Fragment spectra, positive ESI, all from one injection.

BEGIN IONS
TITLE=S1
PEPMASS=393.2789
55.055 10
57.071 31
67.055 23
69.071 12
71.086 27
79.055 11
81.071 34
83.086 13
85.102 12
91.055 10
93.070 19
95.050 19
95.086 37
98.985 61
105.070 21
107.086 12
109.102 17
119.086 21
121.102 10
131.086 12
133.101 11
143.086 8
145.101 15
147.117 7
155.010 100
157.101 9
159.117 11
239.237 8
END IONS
By mass alone: 159.117 C12H15+, 157.101 C12H13+, 147.117 C11H15+, 143.086 C11H11+, 133.101 C10H13+, 131.086 C10H11+, 121.102 C9H13+, 119.086 C9H11+, 109.102 C8H13+, 107.086 C8H11+, 105.070 C8H9+, 95.086 C7H11+, 95.050 C6H7O+, 93.070 C7H9+, 91.055 C7H7+, 85.102 C6H13+. Collision energy 27.5.

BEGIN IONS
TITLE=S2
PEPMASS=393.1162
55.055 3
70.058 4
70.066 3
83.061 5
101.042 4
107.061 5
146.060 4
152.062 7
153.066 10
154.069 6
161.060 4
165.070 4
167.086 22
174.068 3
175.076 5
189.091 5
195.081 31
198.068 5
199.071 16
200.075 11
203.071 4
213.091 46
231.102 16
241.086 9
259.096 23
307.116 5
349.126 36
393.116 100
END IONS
Precursor loses C3H2O3 to 307.116. By mass alone: 153.066 C7H9N2O2+, 146.060 C9H8NO+, 107.061 C6H7N2+, 83.061 C4H7N2+. Collision energy 27.5.

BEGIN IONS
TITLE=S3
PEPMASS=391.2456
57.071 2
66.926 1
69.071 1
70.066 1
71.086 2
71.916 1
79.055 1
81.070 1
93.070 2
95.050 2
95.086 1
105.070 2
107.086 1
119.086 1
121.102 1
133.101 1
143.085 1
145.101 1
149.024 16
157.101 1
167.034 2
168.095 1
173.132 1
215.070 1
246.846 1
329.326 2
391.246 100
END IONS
Tentative composition C21H36NaO5+. Collision energy 27.5.
Fragment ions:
391.246: C21H36NaO5+ (precursor)
173.132: C13H17+
167.034: C8H7O4+
157.101: C12H13+
149.024: C8H5O3+
145.101: C11H13+
143.085: C11H11+
133.101: C10H13+
121.102: C9H13+
119.086: C9H11+
107.086: C8H11+
105.070: C8H9+
95.086: C7H11+
95.050: C6H7O+
93.070: C7H9+
81.070: C6H9+
79.055: C6H7+
71.086: C5H11+
69.071: C5H9+
57.071: C4H9+

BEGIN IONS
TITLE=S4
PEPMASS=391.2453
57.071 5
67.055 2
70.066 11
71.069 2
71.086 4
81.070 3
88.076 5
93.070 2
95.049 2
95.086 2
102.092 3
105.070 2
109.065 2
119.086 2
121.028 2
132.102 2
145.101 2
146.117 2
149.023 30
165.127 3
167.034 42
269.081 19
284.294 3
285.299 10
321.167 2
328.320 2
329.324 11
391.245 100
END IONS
By mass alone: 165.127 C11H17O+, 149.023 C8H5O3+, 132.102 C6H14NO2+, 119.086 C9H11+, 105.070 C8H9+, 102.092 C5H12NO+, 95.049 C6H7O+, 93.070 C7H9+, 88.076 C4H10NO+, 81.070 C6H9+. Collision energy 27.5.

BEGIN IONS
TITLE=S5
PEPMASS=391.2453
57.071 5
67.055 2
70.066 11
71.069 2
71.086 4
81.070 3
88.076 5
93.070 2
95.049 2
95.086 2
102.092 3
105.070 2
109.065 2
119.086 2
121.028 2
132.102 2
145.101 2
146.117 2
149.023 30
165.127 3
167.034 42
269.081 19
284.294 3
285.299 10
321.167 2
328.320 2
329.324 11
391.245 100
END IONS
By mass alone: 165.127 C11H17O+, 149.023 C8H5O3+, 132.102 C6H14NO2+, 119.086 C9H11+, 105.070 C8H9+, 102.092 C5H12NO+, 95.049 C6H7O+, 93.070 C7H9+, 88.076 C4H10NO+, 81.070 C6H9+. Collision energy 27.5.

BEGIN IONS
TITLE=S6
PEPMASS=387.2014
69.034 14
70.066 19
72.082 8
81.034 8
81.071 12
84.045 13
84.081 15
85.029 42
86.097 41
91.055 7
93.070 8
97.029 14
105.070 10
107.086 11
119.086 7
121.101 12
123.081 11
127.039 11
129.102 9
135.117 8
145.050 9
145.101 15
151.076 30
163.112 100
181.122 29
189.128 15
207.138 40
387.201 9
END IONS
Precursor loses C6H12O6 to 207.138. By mass alone: 163.112 C11H15O+, 151.076 C9H11O2+, 145.101 C11H13+, 145.050 C6H9O4+, 135.117 C10H15+, 129.102 C6H13N2O+, 127.039 C6H7O3+, 123.081 C8H11O+, 121.101 C9H13+, 119.086 C9H11+, 107.086 C8H11+, 105.070 C8H9+, 97.029 C5H5O2+, 93.070 C7H9+, 91.055 C7H7+, 86.097 C5H12N+, 85.029 C4H5O2+, 84.081 C5H10N+, 84.045 C4H6NO+, 81.071 C6H9+, 81.034 C5H5O+. Collision energy 27.5.

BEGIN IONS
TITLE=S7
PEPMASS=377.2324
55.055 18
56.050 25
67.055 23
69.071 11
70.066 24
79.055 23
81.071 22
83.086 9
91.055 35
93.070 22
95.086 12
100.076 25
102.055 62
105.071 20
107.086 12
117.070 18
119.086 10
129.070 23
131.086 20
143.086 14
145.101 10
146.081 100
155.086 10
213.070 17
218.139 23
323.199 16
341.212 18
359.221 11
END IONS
Precursor loses 2 H2O to 341.212. By mass alone: 155.086 C12H11+, 146.081 C6H12NO3+, 145.101 C11H13+, 143.086 C11H11+, 131.086 C10H11+, 129.070 C10H9+, 119.086 C9H11+, 117.070 C9H9+, 107.086 C8H11+, 105.071 C8H9+, 102.055 C4H8NO2+, 100.076 C5H10NO+, 95.086 C7H11+, 93.070 C7H9+, 91.055 C7H7+, 83.086 C6H11+. Collision energy 27.5.

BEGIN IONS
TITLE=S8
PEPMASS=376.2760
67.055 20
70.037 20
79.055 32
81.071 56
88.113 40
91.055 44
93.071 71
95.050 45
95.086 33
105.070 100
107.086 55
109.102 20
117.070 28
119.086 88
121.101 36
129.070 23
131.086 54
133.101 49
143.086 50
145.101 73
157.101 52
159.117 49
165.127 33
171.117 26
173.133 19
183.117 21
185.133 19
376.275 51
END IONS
By mass alone: 173.133 C13H17+, 165.127 C11H17O+, 159.117 C12H15+, 157.101 C12H13+, 145.101 C11H13+, 143.086 C11H11+, 133.101 C10H13+, 131.086 C10H11+, 129.070 C10H9+, 121.101 C9H13+, 119.086 C9H11+, 117.070 C9H9+, 109.102 C8H13+, 107.086 C8H11+, 105.070 C8H9+, 95.086 C7H11+, 95.050 C6H7O+, 93.071 C7H9+, 91.055 C7H7+, 88.113 C5H14N+. Collision energy 27.5.

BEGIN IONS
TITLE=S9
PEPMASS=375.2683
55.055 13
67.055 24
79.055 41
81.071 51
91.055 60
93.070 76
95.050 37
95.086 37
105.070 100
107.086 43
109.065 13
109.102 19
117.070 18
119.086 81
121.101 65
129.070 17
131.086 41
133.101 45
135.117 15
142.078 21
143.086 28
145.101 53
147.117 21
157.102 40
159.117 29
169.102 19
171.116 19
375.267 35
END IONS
Tentative composition C27H35O+. Collision energy 27.5.
Fragment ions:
375.267: C27H35O+ (precursor)
171.116: C13H15+
169.102: C13H13+
159.117: C12H15+
157.102: C12H13+
147.117: C11H15+
145.101: C11H13+
143.086: C11H11+
142.078: C11H10+•
135.117: C10H15+
133.101: C10H13+
131.086: C10H11+
129.070: C10H9+
121.101: C9H13+
119.086: C9H11+
117.070: C9H9+
109.102: C8H13+
109.065: C7H9O+
107.086: C8H11+
105.070: C8H9+
95.086: C7H11+
95.050: C6H7O+
93.070: C7H9+
91.055: C7H7+
81.071: C6H9+
79.055: C6H7+
67.055: C5H7+
55.055: C4H7+
Structure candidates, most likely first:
13% 3-hydroxy-10'-apo-alpha-carotenal, CC(C=CC=O)=CC=CC=C(C)C=CC=C(C)C=CC1C(C)=CC(O)CC1(C)C as [M+H-H2O]+
9% CC(C=CC=O)=CC=CC=C(C)C=CC=C(C)C=CC1C(C)=CC=CC1(C)C as [M+H]+ (in silico)
78% not listed

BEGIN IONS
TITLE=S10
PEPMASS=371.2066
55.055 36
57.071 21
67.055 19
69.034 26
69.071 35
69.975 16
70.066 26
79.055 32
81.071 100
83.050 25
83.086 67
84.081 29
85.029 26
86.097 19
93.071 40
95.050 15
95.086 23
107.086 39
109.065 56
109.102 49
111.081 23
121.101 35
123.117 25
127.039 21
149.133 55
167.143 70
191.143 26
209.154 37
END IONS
Precursor loses C6H10O5 to 209.154, C6H12O6 to 191.143. By mass alone: 167.143 C11H19O+, 149.133 C11H17+, 127.039 C6H7O3+, 123.117 C9H15+, 121.101 C9H13+, 109.102 C8H13+, 109.065 C7H9O+, 107.086 C8H11+, 95.086 C7H11+, 95.050 C6H7O+, 93.071 C7H9+, 85.029 C4H5O2+. Collision energy 27.5.

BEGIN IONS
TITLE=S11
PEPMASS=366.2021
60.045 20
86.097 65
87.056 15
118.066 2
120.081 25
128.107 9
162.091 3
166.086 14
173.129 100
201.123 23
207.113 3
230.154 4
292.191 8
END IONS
[M+H]+ of C18H27N3O5; a weak lead is Ser-Leu-Phe, CC(C)CC(NC(=O)C(N)CO)C(=O)NC(Cc1ccccc1)C(=O)O or something close to it. Likely class: Polypeptides. Collision energy 27.5.
Fragment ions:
292.191: C17H26NO3+ (loss of CH2N2O2)
201.123: C9H17N2O3+
173.129: C8H17N2O2+
166.086: C9H12NO2+
128.107: C7H14NO+
120.081: C8H10N+
87.056: C3H7N2O+
86.097: C5H12N+
60.045: C2H6NO+
Structure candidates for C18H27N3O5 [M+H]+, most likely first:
26% Ser-Leu-Phe, CC(C)CC(NC(=O)C(N)CO)C(=O)NC(Cc1ccccc1)C(=O)O
7% Ser-Ile-Phe, CCC(C)C(NC(=O)C(N)CO)C(=O)NC(Cc1ccccc1)C(=O)O
67% not listed

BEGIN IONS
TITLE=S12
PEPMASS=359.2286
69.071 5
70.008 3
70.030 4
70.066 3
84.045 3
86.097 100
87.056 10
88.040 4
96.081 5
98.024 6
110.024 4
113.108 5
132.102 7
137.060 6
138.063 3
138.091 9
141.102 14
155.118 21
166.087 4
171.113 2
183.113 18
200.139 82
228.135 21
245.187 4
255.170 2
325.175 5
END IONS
[M+H]+ of C16H30N4O5; a weak lead is Asn-Leu-Ile, CCC(C)C(NC(=O)C(CC(C)C)NC(=O)C(N)CC(N)=O)C(=O)O or something close to it. Collision energy 27.5.
Fragment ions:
245.187: C12H25N2O3+
228.135: C10H18N3O3+
200.139: C9H18N3O2+
183.113: C9H15N2O2+
155.118: C8H15N2O+
141.102: C7H13N2O+
138.091: C8H12NO+
137.060: C8H9O2+
132.102: C6H14NO2+
113.108: C6H13N2+
98.024: C4H4NO2+
96.081: C6H10N+
88.040: C3H6NO2+
87.056: C3H7N2O+
86.097: C5H12N+
69.071: C5H9+

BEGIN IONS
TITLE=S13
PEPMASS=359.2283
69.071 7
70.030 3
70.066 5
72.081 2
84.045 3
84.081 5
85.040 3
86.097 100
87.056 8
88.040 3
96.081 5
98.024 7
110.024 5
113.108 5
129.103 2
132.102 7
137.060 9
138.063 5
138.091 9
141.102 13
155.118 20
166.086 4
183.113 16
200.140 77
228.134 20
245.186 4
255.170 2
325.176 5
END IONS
[M+H]+ of C16H30N4O5; a weak lead is Asn-Leu-Ile, CCC(C)C(NC(=O)C(CC(C)C)NC(=O)C(N)CC(N)=O)C(=O)O or something close to it. Collision energy 27.5.
Fragment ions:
228.134: C10H18N3O3+
200.140: C9H18N3O2+
183.113: C9H15N2O2+
155.118: C8H15N2O+
141.102: C7H13N2O+
138.091: C8H12NO+
137.060: C8H9O2+
132.102: C6H14NO2+
113.108: C6H13N2+
110.024: C5H4NO2+
98.024: C4H4NO2+
96.081: C6H10N+
87.056: C3H7N2O+
86.097: C5H12N+
84.081: C5H10N+
70.066: C4H8N+
69.071: C5H9+
Structure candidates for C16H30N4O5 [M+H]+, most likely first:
10% Asn-Ile-Ile, CCC(C)C(NC(=O)C(NC(=O)C(N)CC(N)=O)C(C)CC)C(=O)O
4% Asn-Ile-Leu, CCC(C)C(NC(=O)C(N)CC(N)=O)C(=O)NC(CC(C)C)C(=O)O
4% Asn-Leu-Ile, CCC(C)C(NC(=O)C(CC(C)C)NC(=O)C(N)CC(N)=O)C(=O)O
82% not listed

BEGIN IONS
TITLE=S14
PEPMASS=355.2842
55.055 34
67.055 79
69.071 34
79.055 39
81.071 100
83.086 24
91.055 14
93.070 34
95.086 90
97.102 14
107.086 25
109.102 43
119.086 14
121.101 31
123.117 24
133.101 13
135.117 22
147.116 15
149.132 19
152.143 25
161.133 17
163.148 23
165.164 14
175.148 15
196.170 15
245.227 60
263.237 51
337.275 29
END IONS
Likely formula C21H38O4 ([M+H]+, ion C21H39O4+). Collision energy 27.5.
Fragment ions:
337.275: C21H37O3+ (loss of H2O)
263.237: C18H31O+ (loss of C3H8O3)
245.227: C18H29+
175.148: C13H19+
165.164: C12H21+
163.148: C12H19+
161.133: C12H17+
149.132: C11H17+
147.116: C11H15+
135.117: C10H15+
133.101: C10H13+
123.117: C9H15+
121.101: C9H13+
119.086: C9H11+
109.102: C8H13+
107.086: C8H11+
97.102: C7H13+
95.086: C7H11+
93.070: C7H9+
91.055: C7H7+
83.086: C6H11+
81.071: C6H9+
79.055: C6H7+
69.071: C5H9+
67.055: C5H7+
55.055: C4H7+

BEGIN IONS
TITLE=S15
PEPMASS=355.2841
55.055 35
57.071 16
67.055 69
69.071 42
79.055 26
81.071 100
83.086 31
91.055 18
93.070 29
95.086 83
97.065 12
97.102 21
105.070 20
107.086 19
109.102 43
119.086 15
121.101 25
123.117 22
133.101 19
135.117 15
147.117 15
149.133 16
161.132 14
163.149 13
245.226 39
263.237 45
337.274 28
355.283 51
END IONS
Precursor loses H2O to 337.274. By mass alone: 163.149 C12H19+, 149.133 C11H17+, 147.117 C11H15+, 135.117 C10H15+, 133.101 C10H13+, 123.117 C9H15+, 121.101 C9H13+, 119.086 C9H11+, 109.102 C8H13+, 107.086 C8H11+, 105.070 C8H9+, 97.102 C7H13+, 97.065 C6H9O+, 95.086 C7H11+, 93.070 C7H9+, 91.055 C7H7+, 83.086 C6H11+, 79.055 C6H7+. Collision energy 27.5.

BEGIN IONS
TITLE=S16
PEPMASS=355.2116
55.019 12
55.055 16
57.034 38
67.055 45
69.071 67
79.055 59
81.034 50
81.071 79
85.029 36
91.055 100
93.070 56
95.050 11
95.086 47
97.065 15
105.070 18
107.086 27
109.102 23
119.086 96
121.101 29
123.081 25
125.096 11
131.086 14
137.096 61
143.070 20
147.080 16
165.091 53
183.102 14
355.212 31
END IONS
Tentatively the lipid MG 16:4;O2 (C19H30O6, [M+H]+). Collision energy 27.5.
Fragment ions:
355.212: C19H31O6+ (precursor)
183.102: C10H15O3+
165.091: C10H13O2+
147.080: C10H11O+
143.070: C7H11O3+
137.096: C9H13O+
131.086: C10H11+
125.096: C8H13O+
123.081: C8H11O+
121.101: C9H13+
119.086: C9H11+
109.102: C8H13+
107.086: C8H11+
105.070: C8H9+
97.065: C6H9O+
95.086: C7H11+
95.050: C6H7O+
93.070: C7H9+
91.055: C7H7+
85.029: C4H5O2+
81.071: C6H9+
81.034: C5H5O+
79.055: C6H7+
69.071: C5H9+
67.055: C5H7+
57.034: C3H5O+
55.055: C4H7+
55.019: C3H3O+

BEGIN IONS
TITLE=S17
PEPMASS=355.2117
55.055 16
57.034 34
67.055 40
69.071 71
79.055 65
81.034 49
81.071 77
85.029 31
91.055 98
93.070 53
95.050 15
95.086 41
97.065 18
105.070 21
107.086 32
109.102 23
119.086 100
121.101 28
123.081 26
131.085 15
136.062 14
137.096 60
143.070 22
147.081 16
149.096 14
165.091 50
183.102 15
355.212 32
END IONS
Tentatively the lipid MG 16:4;O2 (C19H30O6, [M+H]+). Collision energy 27.5.
Fragment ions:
355.212: C19H31O6+ (precursor)
183.102: C10H15O3+
165.091: C10H13O2+
149.096: C10H13O+
147.081: C10H11O+
143.070: C7H11O3+
137.096: C9H13O+
131.085: C10H11+
123.081: C8H11O+
121.101: C9H13+
119.086: C9H11+
109.102: C8H13+
107.086: C8H11+
105.070: C8H9+
97.065: C6H9O+
95.086: C7H11+
95.050: C6H7O+
93.070: C7H9+
91.055: C7H7+
85.029: C4H5O2+
81.071: C6H9+
81.034: C5H5O+
79.055: C6H7+
69.071: C5H9+
67.055: C5H7+
57.034: C3H5O+
55.055: C4H7+

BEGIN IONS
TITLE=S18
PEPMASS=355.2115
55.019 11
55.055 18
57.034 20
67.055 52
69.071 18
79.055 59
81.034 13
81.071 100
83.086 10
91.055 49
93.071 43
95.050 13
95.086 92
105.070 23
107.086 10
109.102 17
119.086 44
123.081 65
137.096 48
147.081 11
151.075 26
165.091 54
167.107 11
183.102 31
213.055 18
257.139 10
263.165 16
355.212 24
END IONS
Likely formula C19H30O6 ([M+H]+, ion C19H31O6+). Collision energy 27.5.
Fragment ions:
355.212: C19H31O6+ (precursor)
263.165: C16H23O3+ (loss of C3H8O3)
257.139: C13H21O5+ (loss of C6H10O)
183.102: C10H15O3+
167.107: C10H15O2+
165.091: C10H13O2+
151.075: C9H11O2+
147.081: C10H11O+
137.096: C9H13O+
123.081: C8H11O+
119.086: C9H11+
109.102: C8H13+
107.086: C8H11+
105.070: C8H9+
95.086: C7H11+
95.050: C6H7O+
93.071: C7H9+
91.055: C7H7+
83.086: C6H11+
81.071: C6H9+
81.034: C5H5O+
79.055: C6H7+
69.071: C5H9+
67.055: C5H7+
57.034: C3H5O+
55.055: C4H7+
55.019: C3H3O+

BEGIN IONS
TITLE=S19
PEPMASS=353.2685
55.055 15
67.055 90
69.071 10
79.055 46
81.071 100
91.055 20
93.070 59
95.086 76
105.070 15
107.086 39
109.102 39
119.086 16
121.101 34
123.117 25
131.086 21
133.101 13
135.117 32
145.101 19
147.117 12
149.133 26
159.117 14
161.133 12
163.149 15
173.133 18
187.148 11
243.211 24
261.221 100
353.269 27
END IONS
Tentatively the lipid MG 18:3 (C21H36O4, [M+H]+). Collision energy 27.5.
Fragment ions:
353.269: C21H37O4+ (precursor)
261.221: C18H29O+ (loss of C3H8O3)
243.211: C18H27+
187.148: C14H19+
173.133: C13H17+
163.149: C12H19+
161.133: C12H17+
159.117: C12H15+
149.133: C11H17+
147.117: C11H15+
145.101: C11H13+
135.117: C10H15+
133.101: C10H13+
131.086: C10H11+
123.117: C9H15+
121.101: C9H13+
119.086: C9H11+
109.102: C8H13+
107.086: C8H11+
105.070: C8H9+
95.086: C7H11+
93.070: C7H9+
91.055: C7H7+
81.071: C6H9+
79.055: C6H7+
69.071: C5H9+
67.055: C5H7+
55.055: C4H7+

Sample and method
Study organism: Raphanus sativus
Instrument: Q Exactive
Title: Reference metabolome of Raphanus sativus, several tissues, redundant spectra removed
